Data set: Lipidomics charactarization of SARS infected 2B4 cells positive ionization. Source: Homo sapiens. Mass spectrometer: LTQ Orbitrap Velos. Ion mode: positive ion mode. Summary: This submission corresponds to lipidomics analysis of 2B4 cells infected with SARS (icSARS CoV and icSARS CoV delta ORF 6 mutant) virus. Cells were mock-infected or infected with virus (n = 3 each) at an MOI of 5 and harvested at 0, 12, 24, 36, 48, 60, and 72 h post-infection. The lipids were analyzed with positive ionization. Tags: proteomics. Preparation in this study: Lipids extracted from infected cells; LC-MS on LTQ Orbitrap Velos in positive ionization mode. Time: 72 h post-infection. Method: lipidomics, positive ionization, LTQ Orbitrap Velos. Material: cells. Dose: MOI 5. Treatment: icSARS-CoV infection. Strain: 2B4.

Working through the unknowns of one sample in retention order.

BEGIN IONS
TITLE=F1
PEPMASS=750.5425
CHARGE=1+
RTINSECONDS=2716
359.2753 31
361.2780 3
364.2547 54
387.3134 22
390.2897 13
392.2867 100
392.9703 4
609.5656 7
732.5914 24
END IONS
The ion is C43H77NO7P+. This scan alone may not settle the call.

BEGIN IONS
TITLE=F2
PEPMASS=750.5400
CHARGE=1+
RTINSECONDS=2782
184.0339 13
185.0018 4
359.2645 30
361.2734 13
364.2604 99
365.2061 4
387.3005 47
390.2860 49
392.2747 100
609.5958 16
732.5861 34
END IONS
Ion formula probably C43H77NO7P+. This scan alone may not settle the call.

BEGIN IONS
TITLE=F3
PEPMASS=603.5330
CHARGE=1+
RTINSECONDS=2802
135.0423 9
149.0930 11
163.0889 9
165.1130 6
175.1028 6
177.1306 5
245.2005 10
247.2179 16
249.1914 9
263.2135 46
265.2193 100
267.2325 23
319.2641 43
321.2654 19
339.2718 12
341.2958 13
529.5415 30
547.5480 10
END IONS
Ion formula probably C39H71O4+. Much of the strong signal is not assigned to this ion.

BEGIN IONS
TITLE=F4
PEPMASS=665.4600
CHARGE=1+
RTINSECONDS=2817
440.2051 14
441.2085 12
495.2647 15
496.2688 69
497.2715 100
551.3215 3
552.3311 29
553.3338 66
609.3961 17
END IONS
Ion formula probably C42H64O4P+. What was isolated is the M+2 isotope of that ion.

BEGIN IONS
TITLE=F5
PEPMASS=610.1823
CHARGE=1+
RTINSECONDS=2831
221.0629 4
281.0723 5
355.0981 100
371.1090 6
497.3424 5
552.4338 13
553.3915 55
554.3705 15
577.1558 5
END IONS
Reads as siloxane background ion. This scan alone may not settle the call.

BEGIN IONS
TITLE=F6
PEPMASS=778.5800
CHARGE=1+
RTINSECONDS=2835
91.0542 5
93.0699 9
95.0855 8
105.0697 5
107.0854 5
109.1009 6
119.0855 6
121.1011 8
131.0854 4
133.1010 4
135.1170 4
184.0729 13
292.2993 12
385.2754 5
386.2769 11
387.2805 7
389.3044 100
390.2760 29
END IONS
By mass alone: 121.1011 C9H13+, 119.0855 C9H11+, 109.1009 C8H13+, 107.0854 C8H11+, 105.0697 C8H9+, 95.0855 C7H11+, 93.0699 C7H9+.

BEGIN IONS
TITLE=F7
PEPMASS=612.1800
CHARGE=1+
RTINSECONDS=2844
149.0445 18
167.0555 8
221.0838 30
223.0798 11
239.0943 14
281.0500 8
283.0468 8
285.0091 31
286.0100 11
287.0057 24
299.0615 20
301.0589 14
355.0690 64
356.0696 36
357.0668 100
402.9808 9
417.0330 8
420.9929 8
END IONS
Reads as siloxane background ion. This scan alone may not settle the call.

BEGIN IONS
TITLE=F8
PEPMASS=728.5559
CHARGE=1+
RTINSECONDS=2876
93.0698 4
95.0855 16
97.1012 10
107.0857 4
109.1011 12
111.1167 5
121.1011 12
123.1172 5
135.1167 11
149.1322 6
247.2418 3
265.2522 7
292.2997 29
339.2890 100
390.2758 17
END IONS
Ion formula probably C41H79NO7P+. This scan alone may not settle the call.
Annotated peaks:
  m/z 93.0698 C7H9+
  m/z 95.0855 C7H11+
  m/z 97.1012 C7H13+
  m/z 109.1011 C8H13+
  m/z 111.1167 C8H15+
  m/z 121.1011 C9H13+
  m/z 123.1172 C9H15+
  m/z 135.1167 C10H15+
  m/z 149.1322 C11H17+
  m/z 265.2522 C18H33O+
  m/z 292.2997 C20H38N+
  m/z 339.2890 C21H39O3+
  m/z 390.2758 C20H41NO4P+
